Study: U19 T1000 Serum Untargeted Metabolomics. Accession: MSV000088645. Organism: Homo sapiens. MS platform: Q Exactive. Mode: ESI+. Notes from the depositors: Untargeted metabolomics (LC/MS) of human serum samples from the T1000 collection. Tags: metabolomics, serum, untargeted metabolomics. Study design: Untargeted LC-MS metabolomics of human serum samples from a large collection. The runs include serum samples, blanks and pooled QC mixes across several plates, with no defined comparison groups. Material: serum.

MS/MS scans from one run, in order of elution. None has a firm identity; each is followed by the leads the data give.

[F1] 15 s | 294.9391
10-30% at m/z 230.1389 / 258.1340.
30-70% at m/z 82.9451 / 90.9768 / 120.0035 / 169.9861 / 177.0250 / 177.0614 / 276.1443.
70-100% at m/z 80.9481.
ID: Likely inorganic or metal-containing ion. A better scan would help confirm this.

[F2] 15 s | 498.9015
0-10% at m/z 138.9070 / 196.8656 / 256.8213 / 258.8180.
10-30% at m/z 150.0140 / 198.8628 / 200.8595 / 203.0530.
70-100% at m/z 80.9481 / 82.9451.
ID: Likely inorganic or metal-containing ion.

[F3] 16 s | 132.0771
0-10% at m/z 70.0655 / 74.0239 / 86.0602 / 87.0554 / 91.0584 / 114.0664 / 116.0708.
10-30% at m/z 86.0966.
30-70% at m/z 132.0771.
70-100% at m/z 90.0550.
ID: [M+H]+ of C4H9N3O2, probably Creatine, CN(CC(=O)O)C(=N)N.
Peak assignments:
  87.0554 C3H7N2O+ loss of CH3NO
  90.0550 C3H8NO2+ loss of CH2N2
  132.0771 precursor
Ranked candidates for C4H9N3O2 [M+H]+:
  Creatine, CN(CC(=O)O)C(=N)N, p=89%
  something else, p=11%

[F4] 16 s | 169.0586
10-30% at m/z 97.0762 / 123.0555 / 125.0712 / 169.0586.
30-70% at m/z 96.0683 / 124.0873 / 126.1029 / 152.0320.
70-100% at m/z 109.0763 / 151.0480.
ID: [M+Na]+ of C5H10N2O3: Glutamine, NC(=O)CCC(N)C(=O)O.

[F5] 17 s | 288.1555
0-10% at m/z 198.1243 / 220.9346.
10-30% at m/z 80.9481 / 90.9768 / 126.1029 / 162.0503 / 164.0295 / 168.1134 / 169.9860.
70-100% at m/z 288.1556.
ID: Mass differences fit C6H10O5 to 126.1029. Small ions: 168.1134 C8H14N3O+, 126.1029 C6H12N3+.

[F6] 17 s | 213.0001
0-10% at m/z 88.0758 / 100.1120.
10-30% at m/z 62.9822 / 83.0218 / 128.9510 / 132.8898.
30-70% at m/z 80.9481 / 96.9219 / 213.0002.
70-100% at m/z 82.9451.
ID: Likely inorganic or metal-containing ion.

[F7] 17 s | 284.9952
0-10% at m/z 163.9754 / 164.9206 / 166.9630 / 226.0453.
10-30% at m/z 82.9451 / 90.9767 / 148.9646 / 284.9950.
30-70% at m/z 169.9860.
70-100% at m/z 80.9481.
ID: Likely inorganic or metal-containing ion.

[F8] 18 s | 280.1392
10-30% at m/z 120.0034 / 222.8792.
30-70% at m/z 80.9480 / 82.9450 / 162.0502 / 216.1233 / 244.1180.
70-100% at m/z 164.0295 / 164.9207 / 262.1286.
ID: C11H22NO7+; most likely C11H21NO7 as [M+H]+. No structure assigned. Some main peaks are unassigned, so the spectrum may be mixed.

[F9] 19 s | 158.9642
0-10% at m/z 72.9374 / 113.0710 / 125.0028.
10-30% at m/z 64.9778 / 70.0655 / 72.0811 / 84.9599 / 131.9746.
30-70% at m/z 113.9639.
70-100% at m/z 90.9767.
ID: Likely inorganic or metal-containing ion.

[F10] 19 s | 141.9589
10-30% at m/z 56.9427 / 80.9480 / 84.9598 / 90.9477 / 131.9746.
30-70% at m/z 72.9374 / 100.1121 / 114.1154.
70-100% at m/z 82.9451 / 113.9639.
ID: Likely inorganic or metal-containing ion.

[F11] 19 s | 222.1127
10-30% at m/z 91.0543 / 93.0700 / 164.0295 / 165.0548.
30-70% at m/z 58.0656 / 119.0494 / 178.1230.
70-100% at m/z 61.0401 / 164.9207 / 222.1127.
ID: The ion is C12H16NO3+.
Peak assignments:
  58.0656 C3H8N+ loss of C9H8O3
  91.0543 C7H7+ loss of C5H9NO3
  93.0700 C7H9+ loss of C5H7NO3
  119.0494 C8H7O+ loss of C4H9NO2
  165.0548 C9H9O3+ loss of C3H7N
  178.1230 C11H16NO+ loss of CO2
  222.1127 precursor

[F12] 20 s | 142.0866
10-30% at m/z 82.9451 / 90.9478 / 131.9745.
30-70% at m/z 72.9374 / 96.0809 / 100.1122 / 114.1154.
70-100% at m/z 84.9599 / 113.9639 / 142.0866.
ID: C7H12NO2+; most likely C7H11NO2 as [M+H]+. No structure assigned. Some main peaks are unassigned, so the spectrum may be mixed.

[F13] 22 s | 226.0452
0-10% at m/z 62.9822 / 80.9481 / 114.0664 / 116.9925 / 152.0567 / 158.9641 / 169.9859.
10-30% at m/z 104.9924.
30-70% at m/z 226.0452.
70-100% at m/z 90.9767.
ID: Likely inorganic or metal-containing ion.

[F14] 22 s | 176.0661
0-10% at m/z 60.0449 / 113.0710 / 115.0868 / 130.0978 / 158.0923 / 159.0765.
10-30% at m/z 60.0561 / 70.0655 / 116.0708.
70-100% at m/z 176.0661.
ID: Small ions: 113.0710 C5H9N2O+, 60.0449 C2H6NO+.

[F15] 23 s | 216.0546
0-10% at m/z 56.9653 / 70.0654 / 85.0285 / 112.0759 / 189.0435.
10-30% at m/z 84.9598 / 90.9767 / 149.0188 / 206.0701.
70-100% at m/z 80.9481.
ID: Small ions: 112.0759 C6H10NO+, 85.0285 C4H5O2+, 70.0654 C4H8N+.

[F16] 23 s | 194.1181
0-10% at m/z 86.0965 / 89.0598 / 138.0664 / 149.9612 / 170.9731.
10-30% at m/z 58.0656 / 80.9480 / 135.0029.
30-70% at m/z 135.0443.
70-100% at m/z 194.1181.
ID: C11H16NO2+; most likely C11H15NO2 as [M+H]+. No structure assigned. A better scan would help confirm this.
Peak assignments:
  58.0656 C3H8N+ loss of C8H8O2
  86.0965 C5H12N+ loss of C6H4O2
  135.0443 C8H7O2+ loss of C3H9N
  194.1181 precursor

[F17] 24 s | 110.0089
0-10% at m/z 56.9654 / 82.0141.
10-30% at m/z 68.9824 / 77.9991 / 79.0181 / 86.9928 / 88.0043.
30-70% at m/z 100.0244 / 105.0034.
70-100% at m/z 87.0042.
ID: Likely magnesium adduct ion: MgC3H4NO2+.

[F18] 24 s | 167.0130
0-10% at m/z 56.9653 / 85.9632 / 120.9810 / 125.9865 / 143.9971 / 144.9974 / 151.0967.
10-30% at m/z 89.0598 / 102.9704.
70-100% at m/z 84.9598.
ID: Likely inorganic or metal-containing ion.

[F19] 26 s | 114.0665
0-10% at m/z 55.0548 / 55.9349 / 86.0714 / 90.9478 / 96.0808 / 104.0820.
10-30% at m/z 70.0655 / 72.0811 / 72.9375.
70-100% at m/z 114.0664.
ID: Best ion formula, uncertain: C4H8N3O+.

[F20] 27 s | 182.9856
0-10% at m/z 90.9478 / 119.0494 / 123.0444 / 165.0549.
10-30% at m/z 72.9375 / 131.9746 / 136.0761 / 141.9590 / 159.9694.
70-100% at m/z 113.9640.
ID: Likely iron adduct ion: FeC5H7N2O2+.

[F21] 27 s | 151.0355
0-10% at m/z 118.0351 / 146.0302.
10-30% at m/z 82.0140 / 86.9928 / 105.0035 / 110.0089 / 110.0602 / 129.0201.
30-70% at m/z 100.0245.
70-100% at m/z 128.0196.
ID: Likely magnesium adduct ion: MgC5H7N2O2+.

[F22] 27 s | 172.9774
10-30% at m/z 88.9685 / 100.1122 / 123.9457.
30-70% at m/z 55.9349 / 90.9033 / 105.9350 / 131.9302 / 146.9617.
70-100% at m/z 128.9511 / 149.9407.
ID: Likely inorganic or metal-containing ion.

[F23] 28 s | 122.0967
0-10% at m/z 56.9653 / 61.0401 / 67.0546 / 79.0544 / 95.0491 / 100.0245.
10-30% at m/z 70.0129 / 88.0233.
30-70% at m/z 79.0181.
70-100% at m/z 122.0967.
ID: Best ion formula, uncertain: C8H12N+. A better scan would help confirm this.

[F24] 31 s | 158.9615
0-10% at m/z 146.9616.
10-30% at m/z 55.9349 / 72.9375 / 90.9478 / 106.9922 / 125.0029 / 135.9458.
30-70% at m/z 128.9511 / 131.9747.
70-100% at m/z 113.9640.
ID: Likely inorganic or metal-containing ion.

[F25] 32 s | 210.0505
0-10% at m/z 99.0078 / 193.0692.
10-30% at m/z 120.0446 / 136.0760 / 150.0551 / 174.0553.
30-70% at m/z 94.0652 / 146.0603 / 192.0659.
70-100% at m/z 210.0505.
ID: Small ions: 99.0078 C4H3O3+.

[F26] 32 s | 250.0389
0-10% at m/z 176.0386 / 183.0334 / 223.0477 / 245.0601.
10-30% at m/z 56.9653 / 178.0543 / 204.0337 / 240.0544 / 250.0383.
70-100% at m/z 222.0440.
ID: Likely calcium adduct ion: CaC10H12NO4+.

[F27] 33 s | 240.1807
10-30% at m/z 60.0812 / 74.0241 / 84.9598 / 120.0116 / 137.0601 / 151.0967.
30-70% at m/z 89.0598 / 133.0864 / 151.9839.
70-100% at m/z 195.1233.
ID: Best ion formula, uncertain: C10H26NO5+.
Peak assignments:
  89.0598 C4H9O2+ loss of C6H17NO3
  151.0967 C6H15O4+ loss of C4H11NO
  195.1233 C8H19O5+ loss of C2H7N
Ranked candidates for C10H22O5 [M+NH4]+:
  3,6,9,12-Tetraoxatetradecan-1-ol, CCOCCOCCOCCOCCO, p=41%
  something else, p=59%

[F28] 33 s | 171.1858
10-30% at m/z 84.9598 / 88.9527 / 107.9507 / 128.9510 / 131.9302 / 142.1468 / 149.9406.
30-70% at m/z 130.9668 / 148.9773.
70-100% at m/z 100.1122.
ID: C10H23N2+; most likely C10H22N2 as [M+H]+. No structure assigned. Some main peaks are unassigned, so the spectrum may be mixed.

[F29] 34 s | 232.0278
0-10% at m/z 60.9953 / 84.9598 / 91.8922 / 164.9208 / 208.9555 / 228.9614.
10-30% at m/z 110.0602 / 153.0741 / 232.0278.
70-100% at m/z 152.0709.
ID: [M+H]+ of C8H9NO5S, probably Paracetamol sulfate, CC(=O)Nc1ccc(OS(=O)(=O)O)cc1. A better scan would help confirm this.
Peak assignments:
  110.0602 C6H8NO+ loss of C2H2O4S
  152.0709 C8H10NO2+ (*Oc1ccc(NC(C)=O)cc1)
  232.0278 precursor
Ranked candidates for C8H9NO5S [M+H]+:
  Paracetamol sulfate, CC(=O)Nc1ccc(OS(=O)(=O)O)cc1, p=74%
  something else, p=26%

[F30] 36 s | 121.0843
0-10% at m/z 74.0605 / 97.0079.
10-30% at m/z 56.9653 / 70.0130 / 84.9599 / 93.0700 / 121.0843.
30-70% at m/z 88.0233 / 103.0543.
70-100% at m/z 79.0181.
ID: The ion is C8H10N+. The selected precursor is its M+1 isotope peak.

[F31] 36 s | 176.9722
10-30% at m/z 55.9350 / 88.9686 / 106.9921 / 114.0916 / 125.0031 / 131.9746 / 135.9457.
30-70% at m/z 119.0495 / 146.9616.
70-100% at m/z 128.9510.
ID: Likely inorganic or metal-containing ion.

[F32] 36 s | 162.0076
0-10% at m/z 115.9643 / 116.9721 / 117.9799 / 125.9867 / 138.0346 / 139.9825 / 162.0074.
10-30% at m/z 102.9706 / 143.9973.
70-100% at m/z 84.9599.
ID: Likely inorganic or metal-containing ion.

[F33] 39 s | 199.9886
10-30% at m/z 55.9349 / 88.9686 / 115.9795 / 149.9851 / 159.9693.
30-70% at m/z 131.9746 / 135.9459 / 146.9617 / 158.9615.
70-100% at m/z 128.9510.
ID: Likely inorganic or metal-containing ion.

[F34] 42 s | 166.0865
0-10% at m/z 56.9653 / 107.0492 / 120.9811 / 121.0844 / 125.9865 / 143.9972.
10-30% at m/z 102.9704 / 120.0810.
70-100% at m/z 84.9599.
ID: The ion is C9H12NO2+. Some main peaks are unassigned, so the spectrum may be mixed.
